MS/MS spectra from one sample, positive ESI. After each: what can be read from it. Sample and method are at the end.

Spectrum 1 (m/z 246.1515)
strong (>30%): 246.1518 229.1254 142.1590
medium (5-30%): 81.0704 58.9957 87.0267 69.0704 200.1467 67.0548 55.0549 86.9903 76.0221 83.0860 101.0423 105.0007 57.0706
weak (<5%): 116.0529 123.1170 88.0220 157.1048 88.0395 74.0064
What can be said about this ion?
[M+H]+ of C12H23NO2S, probably 2-octyl-1,3-thiazolidine-4-carboxylic acid, CCCCCCCCC1NC(C(=O)O)CS1. Likely class: Carboxylic acids and derivatives. RT 158 s.
Annotated peaks: 246.1518 C12H24NO2S+ (precursor) | 229.1254 C12H21O2S+ | 200.1467 C11H22NS+ | 157.1048 C9H17S+ | 142.1590 C9H20N+ | 123.1170 C9H15+ | 116.0529 C5H10NS+ | 105.0007 C3H5O2S+ | 101.0423 C5H9S+ | 88.0395 C3H6NO2+ | 88.0220 C3H6NS+ | 87.0267 C4H7S+ | 86.9903 C3H3OS+ | 83.0860 C6H11+ | 81.0704 C6H9+ | 76.0221 C2H6NS+ | 74.0064 C2H4NS+ | 69.0704 C5H9+ | 67.0548 C5H7+ | 58.9957 C2H3S+ | 57.0706 C4H9+ (piece *CCCC) | 55.0549 C4H7+
Ranked candidates for C12H23NO2S [M+H]+: 2-octyl-1,3-thiazolidine-4-carboxylic acid, CCCCCCCCC1NC(C(=O)O)CS1, p=0.70 | something else, p=0.30

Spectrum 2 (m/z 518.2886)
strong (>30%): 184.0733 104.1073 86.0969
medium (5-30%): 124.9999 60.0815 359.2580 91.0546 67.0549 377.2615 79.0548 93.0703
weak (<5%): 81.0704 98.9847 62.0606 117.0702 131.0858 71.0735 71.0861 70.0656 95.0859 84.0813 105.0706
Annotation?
Ion formula probably C25H45NO8P+. This ion alone may not settle the call. RT 161 s.
Annotated peaks: 359.2580 C23H35O3+ | 184.0733 C5H15NO4P+ | 124.9999 C2H6O4P+ | 104.1073 C5H14NO+ | 98.9847 H4O4P+ | 93.0703 C7H9+ | 91.0546 C7H7+ | 86.0969 C5H12N+ | 81.0704 C6H9+ | 79.0548 C6H7+ | 67.0549 C5H7+ | 62.0606 C2H8NO+ | 60.0815 C3H10N+

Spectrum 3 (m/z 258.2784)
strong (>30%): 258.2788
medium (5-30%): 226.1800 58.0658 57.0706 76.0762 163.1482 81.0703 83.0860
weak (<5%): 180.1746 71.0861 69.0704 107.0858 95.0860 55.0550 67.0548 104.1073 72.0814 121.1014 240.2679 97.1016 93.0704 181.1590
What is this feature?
Ion formula probably C16H36NO+. RT 165 s.
Annotated peaks: 258.2788 C16H36NO+ (precursor) | 240.2679 C16H34N+ | 104.1073 C5H14NO+ | 97.1016 C7H13+ | 95.0860 C7H11+ | 83.0860 C6H11+ | 81.0703 C6H9+ | 76.0762 C3H10NO+ | 72.0814 C4H10N+ | 71.0861 C5H11+ | 69.0704 C5H9+ | 67.0548 C5H7+ | 58.0658 C3H8N+ | 57.0706 C4H9+ | 55.0550 C4H7+

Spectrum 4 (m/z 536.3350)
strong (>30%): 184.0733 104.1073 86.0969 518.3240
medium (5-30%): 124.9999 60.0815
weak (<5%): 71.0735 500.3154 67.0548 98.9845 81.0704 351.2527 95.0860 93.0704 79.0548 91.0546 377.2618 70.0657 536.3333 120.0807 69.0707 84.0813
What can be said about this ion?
Likely formula C26H50NO8P ([M+H]+, ion C26H51NO8P+). Likely class: Glycerophospholipids. RT 161 s.
Annotated peaks: 536.3333 C26H51NO8P+ (precursor) | 518.3240 C26H49NO7P+ | 184.0733 C5H15NO4P+ | 124.9999 C2H6O4P+ | 104.1073 C5H14NO+ | 86.0969 C5H12N+ | 60.0815 C3H10N+

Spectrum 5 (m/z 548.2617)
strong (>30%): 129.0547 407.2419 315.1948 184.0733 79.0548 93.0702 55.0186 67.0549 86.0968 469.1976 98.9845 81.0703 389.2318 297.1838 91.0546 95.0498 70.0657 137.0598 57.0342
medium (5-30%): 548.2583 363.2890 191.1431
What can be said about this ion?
Ion formula probably C25H43NO10P+. RT 160 s.
Annotated peaks: 548.2583 C25H43NO10P+ (precursor) | 469.1976 C23H34O8P+ | 407.2419 C23H35O6+ | 363.2890 C23H39O3+ | 297.1838 C13H30O5P+ | 191.1431 C13H19O+ | 184.0733 C5H15NO4P+ | 137.0598 C8H9O2+ | 129.0547 C6H9O3+ | 98.9845 H4O4P+ | 95.0498 C6H7O+ | 93.0702 C7H9+ | 91.0546 C7H7+ | 86.0968 C5H12N+ | 81.0703 C6H9+ | 79.0548 C6H7+ | 70.0657 C4H8N+ | 67.0549 C5H7+ | 57.0342 C3H5O+ | 55.0186 C3H3O+

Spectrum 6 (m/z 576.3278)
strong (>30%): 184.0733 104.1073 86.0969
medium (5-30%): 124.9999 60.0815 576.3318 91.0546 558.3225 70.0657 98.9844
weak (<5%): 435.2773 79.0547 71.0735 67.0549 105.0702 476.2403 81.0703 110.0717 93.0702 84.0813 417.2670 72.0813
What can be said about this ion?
Likely formula C28H50NO9P ([M+H]+, ion C28H51NO9P+). Likely class: Glycerophospholipids. RT 157 s.
Annotated peaks: 576.3318 C28H51NO9P+ (precursor) | 558.3225 C28H49NO8P+ | 476.2403 C22H39NO8P+ | 435.2773 C25H39O6+ | 184.0733 C5H15NO4P+ | 124.9999 C2H6O4P+ | 105.0702 C8H9+ | 104.1073 C5H14NO+ | 98.9844 H4O4P+ | 91.0546 C7H7+ | 86.0969 C5H12N+ | 79.0547 C6H7+ | 70.0657 C4H8N+ | 67.0549 C5H7+ | 60.0815 C3H10N+

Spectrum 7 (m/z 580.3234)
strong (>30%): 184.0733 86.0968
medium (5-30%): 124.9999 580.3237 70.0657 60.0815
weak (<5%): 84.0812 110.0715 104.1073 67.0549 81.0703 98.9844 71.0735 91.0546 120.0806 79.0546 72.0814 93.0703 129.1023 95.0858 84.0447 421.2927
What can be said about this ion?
Tentative formulas, best first: C27H51NO10P+ (93% of fragment height); C32H47NNaO7+ (93% of fragment height). The first would be C27H50NO10P as [M+H]+. Under C27H51NO10P+: assigned ions: 184.0733 C5H15NO4P+, 124.9999 C2H6O4P+, 86.0968 C5H12N+, 84.0812 C5H10N+, 70.0657 C4H8N+, 60.0815 C3H10N+. RT 154 s.

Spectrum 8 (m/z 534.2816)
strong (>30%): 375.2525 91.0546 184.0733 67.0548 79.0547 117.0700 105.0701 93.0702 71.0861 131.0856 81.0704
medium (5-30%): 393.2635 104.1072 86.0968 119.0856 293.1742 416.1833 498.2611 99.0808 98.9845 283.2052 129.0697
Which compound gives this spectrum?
Ion formula probably C25H45NO9P+. RT 156 s.
Annotated peaks: 498.2611 C25H41NO7P+ | 416.1833 C19H31NO7P+ | 393.2635 C23H37O5+ | 375.2525 C23H35O4+ | 293.1742 C17H25O4+ | 184.0733 C5H15NO4P+ | 131.0856 C10H11+ | 129.0697 C10H9+ | 119.0856 C9H11+ | 117.0700 C9H9+ | 105.0701 C8H9+ | 104.1072 C5H14NO+ | 99.0808 C6H11O+ | 98.9845 H4O4P+ | 93.0702 C7H9+ | 91.0546 C7H7+ | 86.0968 C5H12N+ | 81.0704 C6H9+ | 79.0547 C6H7+ | 71.0861 C5H11+ | 67.0548 C5H7+

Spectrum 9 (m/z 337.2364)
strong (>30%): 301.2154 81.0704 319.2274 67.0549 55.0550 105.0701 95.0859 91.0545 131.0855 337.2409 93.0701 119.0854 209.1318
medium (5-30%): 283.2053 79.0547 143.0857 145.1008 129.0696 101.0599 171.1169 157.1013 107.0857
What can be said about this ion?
Mass differences fit H2O to 319.2274, 3 H2O to 283.2053. Low-mass fragments fit 145.1008 C11H13+, 131.0855 C10H11+, 129.0696 C10H9+, 119.0854 C9H11+, 107.0857 C8H11+, 105.0701 C8H9+, 95.0859 C7H11+, 93.0701 C7H9+, 91.0545 C7H7+, 81.0704 C6H9+, 79.0547 C6H7+, 67.0549 C5H7+, 55.0550 C4H7+. Often a marker: 91.0545 (benzyl or tropylium); isomers are possible. RT 156 s.

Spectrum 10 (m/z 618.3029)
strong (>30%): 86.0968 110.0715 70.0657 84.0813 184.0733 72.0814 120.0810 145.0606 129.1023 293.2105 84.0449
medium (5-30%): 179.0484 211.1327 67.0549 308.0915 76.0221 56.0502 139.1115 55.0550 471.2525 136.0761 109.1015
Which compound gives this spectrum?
Low-mass fragments fit 145.0606 C5H9N2O3+, 120.0810 C8H10N+, 109.1015 C8H13+, 86.0968 C5H12N+, 84.0813 C5H10N+, 84.0449 C4H6NO+, 72.0814 C4H10N+, 70.0657 C4H8N+, 67.0549 C5H7+, 56.0502 C3H6N+, 55.0550 C4H7+. Often a marker: 120.0810 (phenylalanine immonium), 84.0813 (lysine or pipecolate immonium), 84.0449 (glutamate or glutamine fragment); isomers are possible. RT 153 s.

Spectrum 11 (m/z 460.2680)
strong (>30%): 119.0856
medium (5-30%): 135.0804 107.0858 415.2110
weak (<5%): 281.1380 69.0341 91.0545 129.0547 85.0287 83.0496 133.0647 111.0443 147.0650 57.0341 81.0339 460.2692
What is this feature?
Mass differences fit C2H7N to 415.2110. Tentative formulas, best first: C26H38NO6+ (100% of fragment height). Under C26H38NO6+: assigned ions: 415.2110 C24H31O6+, 281.1380 C15H21O5+, 135.0804 C9H11O+, 119.0856 C9H11+, 107.0858 C8H11+, 69.0341 C4H5O+. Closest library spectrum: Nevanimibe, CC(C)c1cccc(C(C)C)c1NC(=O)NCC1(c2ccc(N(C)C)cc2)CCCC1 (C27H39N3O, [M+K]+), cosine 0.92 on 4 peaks; too weak to name it. RT 169 s.

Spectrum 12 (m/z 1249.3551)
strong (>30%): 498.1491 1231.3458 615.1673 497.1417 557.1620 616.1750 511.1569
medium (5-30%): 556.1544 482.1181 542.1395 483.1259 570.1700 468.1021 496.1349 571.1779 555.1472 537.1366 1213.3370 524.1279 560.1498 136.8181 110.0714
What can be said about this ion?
Mass differences fit H2O to 1231.3458. Low-mass fragments fit 110.0714 C5H8N3+. RT 168 s.

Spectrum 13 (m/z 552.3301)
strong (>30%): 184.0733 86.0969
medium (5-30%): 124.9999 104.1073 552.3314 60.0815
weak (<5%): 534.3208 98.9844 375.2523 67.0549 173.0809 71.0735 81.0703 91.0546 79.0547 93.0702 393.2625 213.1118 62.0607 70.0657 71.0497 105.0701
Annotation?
A weak lead: LPC 18:2;O2, C26H50NO9P, [M+H]+. RT 153 s.
Annotated peaks: 552.3314 C26H51NO9P+ (precursor) | 534.3208 C26H49NO8P+ | 184.0733 C5H15NO4P+ | 124.9999 C2H6O4P+ | 104.1073 C5H14NO+ | 86.0969 C5H12N+ | 60.0815 C3H10N+

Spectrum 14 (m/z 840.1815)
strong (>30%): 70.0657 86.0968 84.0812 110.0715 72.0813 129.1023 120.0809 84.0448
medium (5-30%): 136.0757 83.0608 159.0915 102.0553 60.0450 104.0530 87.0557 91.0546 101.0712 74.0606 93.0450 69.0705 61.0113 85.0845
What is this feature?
Low-mass fragments fit 159.0915 C10H11N2+, 120.0809 C8H10N+, 102.0553 C4H8NO2+, 101.0712 C4H9N2O+, 93.0450 C5H5N2+, 91.0546 C7H7+, 87.0557 C3H7N2O+, 86.0968 C5H12N+, 84.0812 C5H10N+, 84.0448 C4H6NO+, 83.0608 C4H7N2+, 74.0606 C3H8NO+, 72.0813 C4H10N+, 70.0657 C4H8N+, 69.0705 C5H9+, 60.0450 C2H6NO+. Often a marker: 120.0809 (phenylalanine immonium), 84.0812 (lysine or pipecolate immonium), 84.0448 (glutamate or glutamine fragment); isomers are possible. RT 159 s.

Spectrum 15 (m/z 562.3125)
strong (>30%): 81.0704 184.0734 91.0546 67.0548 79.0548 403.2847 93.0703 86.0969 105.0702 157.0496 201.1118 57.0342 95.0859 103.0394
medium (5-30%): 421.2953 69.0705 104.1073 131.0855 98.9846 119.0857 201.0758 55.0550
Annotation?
Mass differences fit C2H8NO4P to 421.2953. Low-mass fragments fit 131.0855 C10H11+, 119.0857 C9H11+, 105.0702 C8H9+, 104.1073 C5H14NO+, 103.0394 C4H7O3+, 95.0859 C7H11+, 93.0703 C7H9+, 91.0546 C7H7+, 86.0969 C5H12N+, 81.0704 C6H9+, 79.0548 C6H7+, 69.0705 C5H9+, 67.0548 C5H7+, 57.0342 C3H5O+, 55.0550 C4H7+. Often a marker: 104.1073 (choline), 91.0546 (benzyl or tropylium); isomers are possible. Tentative formulas, best first: C27H49NO9P+ (100% of fragment height). RT 163 s.

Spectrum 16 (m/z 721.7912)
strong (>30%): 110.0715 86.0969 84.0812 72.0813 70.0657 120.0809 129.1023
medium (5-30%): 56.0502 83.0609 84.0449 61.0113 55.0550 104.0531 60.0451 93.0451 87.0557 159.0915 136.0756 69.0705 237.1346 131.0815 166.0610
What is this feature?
Low-mass fragments fit 159.0915 C10H11N2+, 131.0815 C5H11N2O2+, 120.0809 C8H10N+, 93.0451 C5H5N2+, 87.0557 C3H7N2O+, 86.0969 C5H12N+, 84.0812 C5H10N+, 84.0449 C4H6NO+, 83.0609 C4H7N2+, 72.0813 C4H10N+, 70.0657 C4H8N+, 69.0705 C5H9+, 60.0451 C2H6NO+, 56.0502 C3H6N+, 55.0550 C4H7+. Often a marker: 120.0809 (phenylalanine immonium), 86.0969 (leucine or isoleucine immonium), 84.0812 (lysine or pipecolate immonium); isomers are possible. RT 162 s.

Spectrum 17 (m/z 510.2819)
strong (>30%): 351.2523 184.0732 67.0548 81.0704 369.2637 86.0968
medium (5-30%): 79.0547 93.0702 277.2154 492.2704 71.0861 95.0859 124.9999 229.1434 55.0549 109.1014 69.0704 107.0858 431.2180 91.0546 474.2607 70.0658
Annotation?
Mass differences fit C2H8NO4P to 369.2637. Tentative formulas, best first: C23H45NO9P+ (100% of fragment height); C28H41NNaO6+ (100% of fragment height). The first would be C23H44NO9P as [M+H]+. Under C23H45NO9P+: fragments: 492.2704 C23H43NO8P+, 474.2607 C23H41NO7P+, 431.2180 C21H36O7P+, 369.2637 C21H37O5+, 351.2523 C21H35O4+, 277.2154 C18H29O2+, 229.1434 C12H21O4+, 184.0732 C5H15NO4P+, 124.9999 C2H6O4P+, 109.1014 C8H13+, 107.0858 C8H11+, 95.0859 C7H11+, 93.0702 C7H9+, 91.0546 C7H7+, 86.0968 C5H12N+, 81.0704 C6H9+, 79.0547 C6H7+, 71.0861 C5H11+, 70.0658 C4H8N+, 69.0704 C5H9+, 67.0548 C5H7+, 55.0549 C4H7+. RT 154 s.

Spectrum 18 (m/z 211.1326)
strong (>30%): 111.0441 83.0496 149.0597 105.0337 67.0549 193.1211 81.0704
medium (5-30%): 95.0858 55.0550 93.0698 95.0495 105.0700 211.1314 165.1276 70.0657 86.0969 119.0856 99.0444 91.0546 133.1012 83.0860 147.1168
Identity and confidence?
Mass differences fit CH2O2 to 165.1276, CH2O2 + H2O to 147.1168. Low-mass fragments fit 147.1168 C11H15+, 133.1012 C10H13+, 119.0856 C9H11+, 105.0700 C8H9+, 99.0444 C5H7O2+, 95.0858 C7H11+, 93.0698 C7H9+, 91.0546 C7H7+, 86.0969 C5H12N+, 83.0860 C6H11+, 83.0496 C5H7O+, 81.0704 C6H9+, 67.0549 C5H7+, 55.0550 C4H7+. Often a marker: 91.0546 (benzyl or tropylium), 86.0969 (leucine or isoleucine immonium); isomers are possible. RT 154 s.

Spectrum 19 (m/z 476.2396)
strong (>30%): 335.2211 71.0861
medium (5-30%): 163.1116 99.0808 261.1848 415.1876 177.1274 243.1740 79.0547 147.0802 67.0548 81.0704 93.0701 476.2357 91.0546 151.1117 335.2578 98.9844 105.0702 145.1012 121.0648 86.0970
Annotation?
Mass differences fit C2H8NO4P to 335.2211. Tentative formulas, best first: C22H39NO8P+ (100% of fragment height). The first would be C22H38NO8P as [M+H]+. Under C22H39NO8P+: assigned ions: 415.1876 C20H32O7P+, 335.2578 C21H35O3+, 335.2211 C20H31O4+, 261.1848 C17H25O2+, 243.1740 C17H23O+, 177.1274 C12H17O+, 163.1116 C11H15O+, 151.1117 C10H15O+, 147.0802 C10H11O+, 145.1012 C11H13+, 121.0648 C8H9O+, 105.0702 C8H9+, 99.0808 C6H11O+, 98.9844 H4O4P+, 93.0701 C7H9+, 91.0546 C7H7+, 86.0970 C5H12N+, 81.0704 C6H9+, 79.0547 C6H7+, 71.0861 C5H11+, 67.0548 C5H7+. RT 157 s.

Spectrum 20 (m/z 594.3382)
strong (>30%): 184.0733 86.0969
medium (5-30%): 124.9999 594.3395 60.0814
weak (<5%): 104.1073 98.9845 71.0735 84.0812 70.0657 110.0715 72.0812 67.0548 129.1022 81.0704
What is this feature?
Ion formula probably C28H53NO10P+. This ion alone may not settle the call. RT 156 s.
Annotated peaks: 594.3395 C28H53NO10P+ (precursor) | 184.0733 C5H15NO4P+ | 124.9999 C2H6O4P+ | 86.0969 C5H12N+ | 60.0814 C3H10N+

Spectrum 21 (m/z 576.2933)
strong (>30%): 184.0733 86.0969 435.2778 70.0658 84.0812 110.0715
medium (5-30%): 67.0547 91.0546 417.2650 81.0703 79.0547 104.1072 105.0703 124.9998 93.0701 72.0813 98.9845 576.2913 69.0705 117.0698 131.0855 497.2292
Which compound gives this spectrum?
Mass differences fit C2H8NO4P to 435.2778. Tentative formulas, best first: C27H47NO10P+ (95% of fragment height); C32H43NNaO7+ (100% of fragment height). The first would be C27H46NO10P as [M+H]+. Under C27H47NO10P+: main product ions: 497.2292 C25H38O8P+, 435.2778 C25H39O6+, 417.2650 C25H37O5+, 184.0733 C5H15NO4P+, 131.0855 C10H11+, 124.9998 C2H6O4P+, 117.0698 C9H9+, 105.0703 C8H9+, 104.1072 C5H14NO+, 98.9845 H4O4P+, 93.0701 C7H9+, 91.0546 C7H7+, 86.0969 C5H12N+, 84.0812 C5H10N+, 81.0703 C6H9+, 79.0547 C6H7+, 72.0813 C4H10N+, 70.0658 C4H8N+, 69.0705 C5H9+, 67.0547 C5H7+. RT 154 s.

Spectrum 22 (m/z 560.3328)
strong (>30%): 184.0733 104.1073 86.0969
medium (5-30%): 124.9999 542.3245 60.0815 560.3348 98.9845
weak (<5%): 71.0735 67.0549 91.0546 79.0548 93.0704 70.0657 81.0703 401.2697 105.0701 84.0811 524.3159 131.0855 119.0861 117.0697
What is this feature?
Likely formula C28H50NO8P ([M+H]+, ion C28H51NO8P+). Likely class: Glycerophospholipids. RT 165 s.
Annotated peaks: 560.3348 C28H51NO8P+ (precursor) | 542.3245 C28H49NO7P+ | 184.0733 C5H15NO4P+ | 124.9999 C2H6O4P+ | 104.1073 C5H14NO+ | 98.9845 H4O4P+ | 86.0969 C5H12N+ | 60.0815 C3H10N+

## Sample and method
Sample origin: Golden Syrian hamster
Mass spectrometer: Q Exactive Plus
Material: spleen
Treatment: no antibiotics
Health: uninfected
Method: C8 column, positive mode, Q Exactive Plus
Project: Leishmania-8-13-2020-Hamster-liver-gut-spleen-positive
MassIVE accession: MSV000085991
